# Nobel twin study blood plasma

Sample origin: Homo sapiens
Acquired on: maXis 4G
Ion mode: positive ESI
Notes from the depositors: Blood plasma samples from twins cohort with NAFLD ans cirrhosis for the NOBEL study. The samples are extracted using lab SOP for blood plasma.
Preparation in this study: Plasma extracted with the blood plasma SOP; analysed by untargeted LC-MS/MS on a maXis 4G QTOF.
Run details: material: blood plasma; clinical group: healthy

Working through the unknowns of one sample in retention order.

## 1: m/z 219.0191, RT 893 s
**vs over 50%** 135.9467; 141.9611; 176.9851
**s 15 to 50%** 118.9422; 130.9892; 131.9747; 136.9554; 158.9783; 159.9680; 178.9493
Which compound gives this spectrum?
Reads as inorganic or metal-containing ion. Confidence 0.65.

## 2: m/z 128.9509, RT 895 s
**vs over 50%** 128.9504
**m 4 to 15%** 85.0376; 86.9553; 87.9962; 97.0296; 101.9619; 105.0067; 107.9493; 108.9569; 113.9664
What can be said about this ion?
Reads as inorganic or metal-containing ion. Confidence 0.65.

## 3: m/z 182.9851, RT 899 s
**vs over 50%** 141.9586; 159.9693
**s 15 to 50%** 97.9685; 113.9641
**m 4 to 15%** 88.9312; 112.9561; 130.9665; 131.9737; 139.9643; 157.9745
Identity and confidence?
Reads as inorganic or metal-containing ion. Confidence 0.80.

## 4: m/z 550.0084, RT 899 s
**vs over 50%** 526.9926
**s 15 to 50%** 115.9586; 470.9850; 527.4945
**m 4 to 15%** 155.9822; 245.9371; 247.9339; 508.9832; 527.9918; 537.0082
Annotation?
Reads as inorganic or metal-containing ion. Confidence 0.80.

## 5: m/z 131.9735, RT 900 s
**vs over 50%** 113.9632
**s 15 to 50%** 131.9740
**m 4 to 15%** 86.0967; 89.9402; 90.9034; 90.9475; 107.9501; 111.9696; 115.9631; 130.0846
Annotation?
Reads as inorganic or metal-containing ion. Confidence 0.80.

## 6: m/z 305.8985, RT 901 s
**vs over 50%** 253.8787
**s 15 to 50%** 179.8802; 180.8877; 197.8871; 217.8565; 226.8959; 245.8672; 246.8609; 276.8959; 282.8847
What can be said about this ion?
Reads as inorganic or metal-containing ion. Confidence 0.65.

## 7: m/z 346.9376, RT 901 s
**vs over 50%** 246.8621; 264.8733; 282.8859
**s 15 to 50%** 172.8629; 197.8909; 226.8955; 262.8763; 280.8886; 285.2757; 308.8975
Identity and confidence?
Reads as inorganic or metal-containing ion. Confidence 0.65.
